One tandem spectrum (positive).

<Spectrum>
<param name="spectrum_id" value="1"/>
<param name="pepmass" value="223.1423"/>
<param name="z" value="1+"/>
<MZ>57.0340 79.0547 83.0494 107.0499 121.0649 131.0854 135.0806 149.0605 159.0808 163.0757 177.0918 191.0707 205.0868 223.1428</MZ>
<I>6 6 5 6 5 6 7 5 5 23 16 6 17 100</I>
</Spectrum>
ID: Ion formula probably C10H20N2NaO2+. Another ion of the same compound would help confirm this. RT 141 s.

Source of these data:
Organism or sample type: Mus musculus
Instrument: Q Exactive
Preparation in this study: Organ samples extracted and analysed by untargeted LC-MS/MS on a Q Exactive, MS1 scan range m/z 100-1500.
Run details: material: heart; sex: female
Dataset: ABX 3D Mouse Plates 22-28
